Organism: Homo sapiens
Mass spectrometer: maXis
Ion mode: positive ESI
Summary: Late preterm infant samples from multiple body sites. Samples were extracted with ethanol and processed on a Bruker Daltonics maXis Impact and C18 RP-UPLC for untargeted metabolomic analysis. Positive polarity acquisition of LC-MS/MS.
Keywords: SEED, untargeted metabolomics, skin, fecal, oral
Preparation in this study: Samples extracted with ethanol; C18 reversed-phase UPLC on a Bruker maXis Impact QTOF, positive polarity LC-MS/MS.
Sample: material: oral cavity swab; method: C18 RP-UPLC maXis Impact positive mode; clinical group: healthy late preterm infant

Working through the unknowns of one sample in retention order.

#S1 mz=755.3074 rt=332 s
195.1163  54 <C15H15+>
253.1577  136 <C18H21O+>
313.1796  65 <C20H25O3+>
385.1894  73
409.2554  32
410.1644  33
515.2286  49 <C19H40NaO14+>
575.2431  80 <C28H40NaO11+>
576.2495  37
635.2657  169
636.2701  64
695.2862  392 <C32H48NaO15+>
696.2900  133
755.3081  999 <precursor>
Call: Best ion formula, uncertain: C34H52NaO17+.

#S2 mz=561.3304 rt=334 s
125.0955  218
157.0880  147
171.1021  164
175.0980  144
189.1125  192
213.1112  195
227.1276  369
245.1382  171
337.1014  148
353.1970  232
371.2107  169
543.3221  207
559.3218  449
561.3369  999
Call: No confident match or formula.

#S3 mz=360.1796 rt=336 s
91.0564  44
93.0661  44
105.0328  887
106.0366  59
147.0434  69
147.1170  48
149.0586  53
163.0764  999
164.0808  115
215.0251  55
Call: The ion is C20H26NO5+. Another ion of the same compound would help confirm this.

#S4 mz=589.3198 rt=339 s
97.1011  235 <C7H13+>
125.0957  467 <C8H13O+>
157.0860  216 <C8H13O3+>
171.1028  333
175.0967  220 <C8H15O4+>
189.1121  468 <C9H17O4+>
213.1107  514 <C11H17O4+>
227.1272  999 <C12H19O4+>
245.1374  194 <C12H21O5+>
383.2054  332 <C20H31O7+>
397.2230  286 <C21H33O7+>
401.2147  518 <C20H33O8+>
415.2295  266 <C21H35O8+>
571.3125  221 <C29H47O11+>
Call: Best ion formula, uncertain: C29H49O12+.

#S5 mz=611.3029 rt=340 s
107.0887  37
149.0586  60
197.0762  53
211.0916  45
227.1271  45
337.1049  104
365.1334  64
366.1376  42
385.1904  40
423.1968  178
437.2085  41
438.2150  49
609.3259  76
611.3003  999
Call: The ion is C29H48NaO12+. This scan alone may not settle the call.

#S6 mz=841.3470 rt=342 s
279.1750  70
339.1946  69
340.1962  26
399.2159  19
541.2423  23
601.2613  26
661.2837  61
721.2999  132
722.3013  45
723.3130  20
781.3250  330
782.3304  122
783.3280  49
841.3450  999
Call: Losses from the precursor: C2H4O2 to 781.3250, C6H12O6 to 661.2837.

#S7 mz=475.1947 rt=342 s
105.0330  234 <C7H5O+>
145.1009  67 <C11H13+>
149.0234  62 <C8H5O3+>
149.0586  999 <C9H9O2+>
150.0628  156
163.0745  183 <C10H11O2+>
257.1082  72
262.1151  54
361.1193  74
415.1811  56
429.3383  194
430.3420  56
455.2927  55
473.3063  140
Call: Best ion formula, uncertain: C25H31O9+.
Structure candidates for C25H30O9 [M+H]+, most likely first: O=C(OCCOCCOCCOCCOCCOC(=O)c1ccccc1)C(=O)c1ccccc1: 49% | not listed: 51%

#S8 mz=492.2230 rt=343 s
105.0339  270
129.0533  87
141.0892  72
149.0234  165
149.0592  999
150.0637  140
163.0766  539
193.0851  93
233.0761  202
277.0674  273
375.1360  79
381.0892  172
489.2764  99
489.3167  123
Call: The ion is C25H34NO9+. Another ion of the same compound would help confirm this.

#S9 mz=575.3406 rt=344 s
125.0958  542 <C8H13O+>
171.1012  472 <C9H15O3+>
189.1111  670 <C9H17O4+>
227.1270  837 <C12H19O4+>
245.1376  412 <C12H21O5+>
261.1092  637
337.1035  999
338.1068  194
365.1337  355
369.2267  379 <C20H33O6+>
387.2384  470 <C20H35O7+>
415.2317  338 <C21H35O8+>
539.3214  181 <C29H47O9+>
557.3307  253 <C29H49O10+>
Call: Best ion formula, uncertain: C29H51O11+.

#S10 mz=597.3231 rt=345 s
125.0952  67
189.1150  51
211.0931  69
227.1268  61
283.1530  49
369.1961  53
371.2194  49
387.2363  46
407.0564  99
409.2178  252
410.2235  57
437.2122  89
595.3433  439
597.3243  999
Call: The ion is C29H50NaO11+. This scan alone may not settle the call.

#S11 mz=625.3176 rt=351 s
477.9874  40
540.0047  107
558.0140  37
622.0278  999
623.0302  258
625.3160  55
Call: Best ion formula, uncertain: C30H50NaO12+. This scan alone may not settle the call. Much of the strong signal is not assigned to this ion.

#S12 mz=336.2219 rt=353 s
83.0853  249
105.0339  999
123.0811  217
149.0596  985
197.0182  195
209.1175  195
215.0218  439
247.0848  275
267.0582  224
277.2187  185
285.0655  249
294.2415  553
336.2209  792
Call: By mass alone: 123.0811 C8H11O+, 83.0853 C6H11+.

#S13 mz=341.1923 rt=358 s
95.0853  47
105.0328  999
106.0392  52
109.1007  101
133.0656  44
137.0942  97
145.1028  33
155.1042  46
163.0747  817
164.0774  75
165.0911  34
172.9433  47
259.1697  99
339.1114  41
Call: By mass alone: 109.1007 C8H13+, 106.0392 C5H4N3+. Formula candidates: C14H25N6O4+ (score 0.11, explains 71%).

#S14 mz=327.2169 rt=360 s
81.0714  68
93.0700  75 <C7H9+>
95.0848  133 <C7H11+>
105.0331  425 <C7H5O+>
105.0676  85
107.0852  86 <C8H11+>
109.0993  63
119.0855  79 <C9H11+>
121.1018  63 <C9H13+>
135.1180  81
149.0597  999 <C9H9O2+>
150.0622  106
155.1082  90
199.0427  72
Call: Likely formula C18H30O5 ([M+H]+, ion C18H31O5+).

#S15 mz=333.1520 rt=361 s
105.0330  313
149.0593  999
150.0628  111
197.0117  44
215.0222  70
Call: Likely Diethylene glycol dibenzoate, O=C(OCCOCCOC(=O)c1ccccc1)c1ccccc1 (C18H18O5, [M+NH4]+). What was isolated is the M+1 isotope of that ion.
